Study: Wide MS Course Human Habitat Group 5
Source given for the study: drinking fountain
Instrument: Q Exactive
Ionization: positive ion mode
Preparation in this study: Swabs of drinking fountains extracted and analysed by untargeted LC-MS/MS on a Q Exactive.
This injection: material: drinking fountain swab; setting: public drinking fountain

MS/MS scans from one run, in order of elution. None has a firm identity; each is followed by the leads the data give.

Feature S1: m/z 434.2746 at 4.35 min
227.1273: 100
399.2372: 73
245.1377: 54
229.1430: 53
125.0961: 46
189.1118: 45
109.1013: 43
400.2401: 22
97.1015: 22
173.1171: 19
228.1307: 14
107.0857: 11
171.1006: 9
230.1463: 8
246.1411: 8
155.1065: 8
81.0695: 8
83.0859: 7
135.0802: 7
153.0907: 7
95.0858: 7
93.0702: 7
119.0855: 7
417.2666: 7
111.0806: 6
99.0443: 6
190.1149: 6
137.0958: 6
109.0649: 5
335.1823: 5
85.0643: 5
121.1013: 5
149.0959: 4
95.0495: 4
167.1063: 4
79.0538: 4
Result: Ion C21H40NO8+, likely [M+NH4]+ of C21H36O8; structure open.
Peaks:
79.0538: C6H7+
81.0695: C6H9+
83.0859: C6H11+
85.0643: C5H9O+
93.0702: C7H9+
95.0495: C6H7O+
95.0858: C7H11+
97.1015: C7H13+
99.0443: C5H7O2+
107.0857: C8H11+
109.0649: C7H9O+
109.1013: C8H13+
111.0806: C7H11O+
119.0855: C9H11+
137.0958: C9H13O+
155.1065: C9H15O2+
167.1063: C10H15O2+
171.1006: C9H15O3+
173.1171: C9H17O3+
189.1118: C9H17O4+
227.1273: C12H19O4+
229.1430: C12H21O4+
245.1377: C12H21O5+
399.2372: C21H35O7+ loss of H2O + NH3

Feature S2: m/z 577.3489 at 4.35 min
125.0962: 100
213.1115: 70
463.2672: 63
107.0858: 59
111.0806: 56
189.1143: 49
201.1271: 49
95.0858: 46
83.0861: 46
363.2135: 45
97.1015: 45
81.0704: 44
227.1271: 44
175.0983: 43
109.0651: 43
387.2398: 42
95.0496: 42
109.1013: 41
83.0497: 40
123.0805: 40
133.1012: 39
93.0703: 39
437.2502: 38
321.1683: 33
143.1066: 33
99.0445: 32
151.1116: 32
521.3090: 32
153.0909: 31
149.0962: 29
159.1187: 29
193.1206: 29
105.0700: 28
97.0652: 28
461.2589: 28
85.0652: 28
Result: Small ions: 151.1116 C10H15O+, 143.1066 C8H15O2+, 111.0806 C7H11O+, 109.1013 C8H13+, 109.0651 C7H9O+, 107.0858 C8H11+, 105.0700 C8H9+, 99.0445 C5H7O2+, 97.1015 C7H13+, 97.0652 C6H9O+, 95.0858 C7H11+, 95.0496 C6H7O+, 93.0703 C7H9+, 85.0652 C5H9O+, 83.0861 C6H11+, 83.0497 C5H7O+, 81.0704 C6H9+. Candidate ion formulas, none certain: C31H49N2O8+ 0.12. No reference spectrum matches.

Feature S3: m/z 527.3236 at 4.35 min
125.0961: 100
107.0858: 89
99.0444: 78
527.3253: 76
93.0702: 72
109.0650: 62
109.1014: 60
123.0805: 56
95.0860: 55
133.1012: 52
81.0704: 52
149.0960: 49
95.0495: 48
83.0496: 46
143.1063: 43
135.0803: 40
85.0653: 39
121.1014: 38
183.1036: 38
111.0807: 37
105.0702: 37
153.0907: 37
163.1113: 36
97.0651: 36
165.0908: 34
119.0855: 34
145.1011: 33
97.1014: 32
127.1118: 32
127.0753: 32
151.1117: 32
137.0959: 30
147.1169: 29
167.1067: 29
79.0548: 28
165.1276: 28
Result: Small ions: 165.1276 C11H17O+, 151.1117 C10H15O+, 147.1169 C11H15+, 145.1011 C11H13+, 127.1118 C8H15O+, 127.0753 C7H11O2+, 119.0855 C9H11+, 111.0807 C7H11O+, 109.1014 C8H13+, 109.0650 C7H9O+, 107.0858 C8H11+, 105.0702 C8H9+, 99.0444 C5H7O2+, 97.1014 C7H13+, 97.0651 C6H9O+, 95.0860 C7H11+, 95.0495 C6H7O+, 93.0702 C7H9+, 85.0653 C5H9O+, 83.0496 C5H7O+, 81.0704 C6H9+, 79.0548 C6H7+. Formula: undetermined. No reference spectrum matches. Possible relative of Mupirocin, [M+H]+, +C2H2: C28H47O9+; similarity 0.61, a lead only.

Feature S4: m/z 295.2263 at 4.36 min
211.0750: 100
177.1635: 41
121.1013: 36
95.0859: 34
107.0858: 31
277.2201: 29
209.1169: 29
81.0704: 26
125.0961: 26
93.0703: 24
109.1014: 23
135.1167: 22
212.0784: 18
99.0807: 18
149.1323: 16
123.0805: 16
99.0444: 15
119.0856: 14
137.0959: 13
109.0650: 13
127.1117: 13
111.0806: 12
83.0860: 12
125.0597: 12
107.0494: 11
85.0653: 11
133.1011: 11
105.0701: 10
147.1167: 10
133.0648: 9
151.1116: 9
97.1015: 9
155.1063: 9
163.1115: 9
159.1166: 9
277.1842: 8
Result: Ion C18H31O3+, likely [M+H]+ of C18H30O3; structure open.
Peaks:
81.0704: C6H9+
83.0860: C6H11+
85.0653: C5H9O+
93.0703: C7H9+
95.0859: C7H11+
97.1015: C7H13+
99.0444: C5H7O2+
99.0807: C6H11O+
105.0701: C8H9+
107.0494: C7H7O+
107.0858: C8H11+
109.0650: C7H9O+
109.1014: C8H13+
111.0806: C7H11O+
119.0856: C9H11+
125.0597: C7H9O2+
127.1117: C8H15O+
133.0648: C9H9O+
135.1167: C10H15+
137.0959: C9H13O+
147.1167: C11H15+
149.1323: C11H17+
151.1116: C10H15O+
155.1063: C9H15O2+
159.1166: C12H15+
163.1115: C11H15O+
177.1635: C13H21+
209.1169: C12H17O3+ loss of C6H14

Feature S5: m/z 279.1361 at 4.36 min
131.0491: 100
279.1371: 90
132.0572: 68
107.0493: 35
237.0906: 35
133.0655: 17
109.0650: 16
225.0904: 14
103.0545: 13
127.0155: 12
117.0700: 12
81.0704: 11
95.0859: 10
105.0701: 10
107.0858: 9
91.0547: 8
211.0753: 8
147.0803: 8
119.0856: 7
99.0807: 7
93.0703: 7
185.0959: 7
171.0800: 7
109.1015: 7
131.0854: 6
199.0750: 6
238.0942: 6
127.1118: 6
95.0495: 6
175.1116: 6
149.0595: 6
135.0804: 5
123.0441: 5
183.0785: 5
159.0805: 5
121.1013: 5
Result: Tentative composition C19H19O2+.
Peaks:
81.0704: C6H9+
91.0547: C7H7+
93.0703: C7H9+
95.0495: C6H7O+
95.0859: C7H11+
99.0807: C6H11O+
103.0545: C8H7+
105.0701: C8H9+
107.0493: C7H7O+
107.0858: C8H11+
109.0650: C7H9O+
109.1015: C8H13+
117.0700: C9H9+
119.0856: C9H11+
123.0441: C7H7O2+
131.0491: C9H7O+
131.0854: C10H11+
132.0572: C9H8O+•
133.0655: C9H9O+
147.0803: C10H11O+
149.0595: C9H9O2+
159.0805: C11H11O+
171.0800: C12H11O+
175.1116: C12H15O+
185.0959: C13H13O+ loss of C6H6O
199.0750: C13H11O2+ loss of C6H8
211.0753: C14H11O2+ loss of C5H8
225.0904: C15H13O2+ loss of C4H6
237.0906: C16H13O2+ loss of C3H6
279.1371: precursor

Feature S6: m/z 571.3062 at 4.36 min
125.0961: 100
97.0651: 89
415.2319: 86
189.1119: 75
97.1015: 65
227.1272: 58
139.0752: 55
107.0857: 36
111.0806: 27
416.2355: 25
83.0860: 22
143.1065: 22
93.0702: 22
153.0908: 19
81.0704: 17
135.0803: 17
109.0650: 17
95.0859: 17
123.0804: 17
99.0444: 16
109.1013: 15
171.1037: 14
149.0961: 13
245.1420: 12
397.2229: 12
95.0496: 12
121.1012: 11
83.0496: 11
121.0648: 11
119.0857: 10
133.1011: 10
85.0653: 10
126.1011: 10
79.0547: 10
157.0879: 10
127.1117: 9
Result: Small ions: 143.1065 C8H15O2+, 127.1117 C8H15O+, 121.0648 C8H9O+, 119.0857 C9H11+, 111.0806 C7H11O+, 109.1013 C8H13+, 109.0650 C7H9O+, 107.0857 C8H11+, 99.0444 C5H7O2+, 97.1015 C7H13+, 97.0651 C6H9O+, 95.0859 C7H11+, 95.0496 C6H7O+, 93.0702 C7H9+, 85.0653 C5H9O+, 83.0860 C6H11+, 83.0496 C5H7O+, 81.0704 C6H9+, 79.0547 C6H7+. Candidate ion formulas, none certain: C24H47N2O13+ 0.24. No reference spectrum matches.

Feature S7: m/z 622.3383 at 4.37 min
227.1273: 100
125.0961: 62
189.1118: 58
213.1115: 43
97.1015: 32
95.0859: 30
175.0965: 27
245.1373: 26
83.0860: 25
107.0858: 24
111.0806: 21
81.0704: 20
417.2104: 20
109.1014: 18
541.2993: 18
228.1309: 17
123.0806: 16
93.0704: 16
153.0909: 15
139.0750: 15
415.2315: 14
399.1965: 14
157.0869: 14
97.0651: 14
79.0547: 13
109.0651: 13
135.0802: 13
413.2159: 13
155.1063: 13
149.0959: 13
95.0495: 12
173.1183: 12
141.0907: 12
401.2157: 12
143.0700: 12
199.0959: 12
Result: Small ions: 111.0806 C7H11O+, 109.1014 C8H13+, 109.0651 C7H9O+, 107.0858 C8H11+, 97.1015 C7H13+, 97.0651 C6H9O+, 95.0859 C7H11+, 95.0495 C6H7O+, 93.0704 C7H9+, 83.0860 C6H11+, 81.0704 C6H9+, 79.0547 C6H7+. Formula: undetermined. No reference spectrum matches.

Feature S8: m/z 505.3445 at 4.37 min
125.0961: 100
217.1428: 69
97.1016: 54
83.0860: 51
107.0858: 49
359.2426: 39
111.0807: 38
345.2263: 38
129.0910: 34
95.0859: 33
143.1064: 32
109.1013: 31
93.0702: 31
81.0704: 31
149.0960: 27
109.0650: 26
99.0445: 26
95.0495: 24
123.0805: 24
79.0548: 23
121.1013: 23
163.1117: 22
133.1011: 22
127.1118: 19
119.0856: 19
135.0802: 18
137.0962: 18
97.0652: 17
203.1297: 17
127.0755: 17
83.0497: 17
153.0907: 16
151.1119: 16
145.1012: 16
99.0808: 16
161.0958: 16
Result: Small ions: 163.1117 C11H15O+, 151.1119 C10H15O+, 145.1012 C11H13+, 137.0962 C9H13O+, 129.0910 C7H13O2+, 127.1118 C8H15O+, 127.0755 C7H11O2+, 119.0856 C9H11+, 111.0807 C7H11O+, 109.1013 C8H13+, 109.0650 C7H9O+, 107.0858 C8H11+, 99.0808 C6H11O+, 99.0445 C5H7O2+, 97.1016 C7H13+, 97.0652 C6H9O+, 95.0859 C7H11+, 95.0495 C6H7O+, 93.0702 C7H9+, 83.0860 C6H11+, 83.0497 C5H7O+, 81.0704 C6H9+, 79.0548 C6H7+. Formula: undetermined. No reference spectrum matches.

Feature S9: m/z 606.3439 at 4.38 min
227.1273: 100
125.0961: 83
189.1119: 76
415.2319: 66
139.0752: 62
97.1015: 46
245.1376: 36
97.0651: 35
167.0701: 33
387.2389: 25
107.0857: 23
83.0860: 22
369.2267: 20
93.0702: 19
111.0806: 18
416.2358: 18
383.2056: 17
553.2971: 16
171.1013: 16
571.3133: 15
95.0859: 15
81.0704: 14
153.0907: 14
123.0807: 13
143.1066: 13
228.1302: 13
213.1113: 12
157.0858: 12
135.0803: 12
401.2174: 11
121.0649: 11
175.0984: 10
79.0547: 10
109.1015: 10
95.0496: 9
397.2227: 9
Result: Small ions: 143.1066 C8H15O2+, 121.0649 C8H9O+, 111.0806 C7H11O+, 109.1015 C8H13+, 107.0857 C8H11+, 97.1015 C7H13+, 97.0651 C6H9O+, 95.0859 C7H11+, 95.0496 C6H7O+, 93.0702 C7H9+, 83.0860 C6H11+, 81.0704 C6H9+, 79.0547 C6H7+. Formula: undetermined. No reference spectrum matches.

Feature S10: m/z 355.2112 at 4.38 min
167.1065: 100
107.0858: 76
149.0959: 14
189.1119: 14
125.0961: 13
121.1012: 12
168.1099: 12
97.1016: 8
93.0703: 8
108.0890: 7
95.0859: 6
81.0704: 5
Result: Ion C19H31O6+, likely [M+H]+ of C19H30O6; structure open.
Peaks:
81.0704: C6H9+
93.0703: C7H9+
95.0859: C7H11+
97.1016: C7H13+
107.0858: C8H11+
167.1065: C10H15O2+
189.1119: C9H17O4+

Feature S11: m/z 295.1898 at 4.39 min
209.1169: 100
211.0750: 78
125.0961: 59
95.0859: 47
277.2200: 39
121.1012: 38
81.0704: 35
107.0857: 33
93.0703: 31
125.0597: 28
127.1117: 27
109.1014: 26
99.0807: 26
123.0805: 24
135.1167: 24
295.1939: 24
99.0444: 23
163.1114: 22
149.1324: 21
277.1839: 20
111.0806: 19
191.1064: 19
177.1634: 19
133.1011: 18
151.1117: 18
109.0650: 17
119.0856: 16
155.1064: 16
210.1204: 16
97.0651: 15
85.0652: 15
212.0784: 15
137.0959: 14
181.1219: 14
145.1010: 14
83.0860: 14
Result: Ion C17H27O4+, likely [M+H]+ of C17H26O4; structure open.
Peaks:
81.0704: C6H9+
83.0860: C6H11+
85.0652: C5H9O+
93.0703: C7H9+
95.0859: C7H11+
97.0651: C6H9O+
99.0444: C5H7O2+
99.0807: C6H11O+
107.0857: C8H11+
109.0650: C7H9O+
109.1014: C8H13+
111.0806: C7H11O+
119.0856: C9H11+
125.0597: C7H9O2+
127.1117: C8H15O+
135.1167: C10H15+
137.0959: C9H13O+
145.1010: C11H13+
149.1324: C11H17+
151.1117: C10H15O+
155.1064: C9H15O2+
163.1114: C11H15O+
177.1634: C13H21+
181.1219: C11H17O2+
191.1064: C12H15O2+
209.1169: C12H17O3+ loss of C5H10O
295.1939: precursor

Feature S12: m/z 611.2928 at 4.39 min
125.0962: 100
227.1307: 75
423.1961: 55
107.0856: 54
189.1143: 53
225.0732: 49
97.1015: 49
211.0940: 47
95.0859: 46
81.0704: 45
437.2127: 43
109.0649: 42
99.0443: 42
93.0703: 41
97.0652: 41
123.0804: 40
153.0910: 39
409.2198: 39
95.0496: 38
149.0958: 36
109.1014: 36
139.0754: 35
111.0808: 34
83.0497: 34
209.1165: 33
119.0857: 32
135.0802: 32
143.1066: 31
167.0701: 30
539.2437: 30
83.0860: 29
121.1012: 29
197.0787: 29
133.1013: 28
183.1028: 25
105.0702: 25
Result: Small ions: 143.1066 C8H15O2+, 119.0857 C9H11+, 111.0808 C7H11O+, 109.1014 C8H13+, 109.0649 C7H9O+, 107.0856 C8H11+, 105.0702 C8H9+, 99.0443 C5H7O2+, 97.1015 C7H13+, 97.0652 C6H9O+, 95.0859 C7H11+, 95.0496 C6H7O+, 93.0703 C7H9+, 83.0860 C6H11+, 83.0497 C5H7O+, 81.0704 C6H9+. Formula: undetermined. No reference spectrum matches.

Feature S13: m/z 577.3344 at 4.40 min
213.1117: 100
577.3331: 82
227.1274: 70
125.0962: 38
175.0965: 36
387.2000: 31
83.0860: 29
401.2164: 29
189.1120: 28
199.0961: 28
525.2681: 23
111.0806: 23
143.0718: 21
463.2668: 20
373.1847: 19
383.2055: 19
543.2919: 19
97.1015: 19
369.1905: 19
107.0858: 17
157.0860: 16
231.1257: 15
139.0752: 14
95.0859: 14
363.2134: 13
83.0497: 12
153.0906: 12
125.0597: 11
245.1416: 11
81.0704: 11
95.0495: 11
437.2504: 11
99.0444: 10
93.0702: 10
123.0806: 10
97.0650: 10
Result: Tentative composition C27H54KO10+. Another ion of the same compound would help confirm this.
Peaks:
81.0704: C6H9+
83.0497: C5H7O+
83.0860: C6H11+
93.0702: C7H9+
95.0495: C6H7O+
95.0859: C7H11+
97.0650: C6H9O+
97.1015: C7H13+
99.0444: C5H7O2+
107.0858: C8H11+
111.0806: C7H11O+
125.0597: C7H9O2+
139.0752: C8H11O2+
157.0860: C8H13O3+
175.0965: C8H15O4+
189.1120: C9H17O4+
199.0961: C10H15O4+
213.1117: C11H17O4+
227.1274: C12H19O4+
463.2668: C21H44KO8+
543.2919: C26H48KO9+ loss of CH6O
577.3331: precursor

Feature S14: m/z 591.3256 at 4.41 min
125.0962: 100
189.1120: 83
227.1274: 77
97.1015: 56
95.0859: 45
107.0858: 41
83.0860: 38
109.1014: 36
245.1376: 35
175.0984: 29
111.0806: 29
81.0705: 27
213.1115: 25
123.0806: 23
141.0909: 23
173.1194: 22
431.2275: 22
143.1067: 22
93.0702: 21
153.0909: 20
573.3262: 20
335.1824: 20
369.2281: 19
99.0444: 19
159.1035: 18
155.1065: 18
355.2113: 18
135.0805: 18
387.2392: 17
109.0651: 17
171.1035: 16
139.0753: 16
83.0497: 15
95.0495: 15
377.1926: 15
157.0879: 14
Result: Small ions: 143.1067 C8H15O2+, 141.0909 C8H13O2+, 111.0806 C7H11O+, 109.1014 C8H13+, 109.0651 C7H9O+, 107.0858 C8H11+, 99.0444 C5H7O2+, 97.1015 C7H13+, 95.0859 C7H11+, 95.0495 C6H7O+, 93.0702 C7H9+, 83.0860 C6H11+, 83.0497 C5H7O+, 81.0705 C6H9+. Candidate ion formulas, none certain: C31H47N2O9+ 0.09. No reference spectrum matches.

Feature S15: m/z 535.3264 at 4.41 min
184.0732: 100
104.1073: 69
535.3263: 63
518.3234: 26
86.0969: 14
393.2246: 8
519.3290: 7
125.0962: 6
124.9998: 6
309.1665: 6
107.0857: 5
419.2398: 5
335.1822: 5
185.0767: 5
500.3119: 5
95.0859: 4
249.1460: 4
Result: Small ions: 107.0857 C8H11+, 104.1073 C5H14NO+, 86.0969 C5H12N+. Often a marker: 104.1073 (choline); isomers are possible. Formula: undetermined. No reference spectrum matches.

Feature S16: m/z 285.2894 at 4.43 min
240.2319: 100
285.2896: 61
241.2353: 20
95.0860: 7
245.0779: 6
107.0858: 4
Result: Likely N-[3-(Dimethylamino)propyl]dodecanamide, CCCCCCCCCCCC(=O)NCCCN(C)C or a close isomer (C17H36N2O, [M+H]+).
Possible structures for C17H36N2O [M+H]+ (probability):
N-[3-(Dimethylamino)propyl]dodecanamide, CCCCCCCCCCCC(=O)NCCCN(C)C: 0.86
something else: 0.14
Peaks:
95.0860: C7H11+
107.0858: C8H11+
240.2319: C15H30NO+ loss of C2H7N
285.2896: precursor
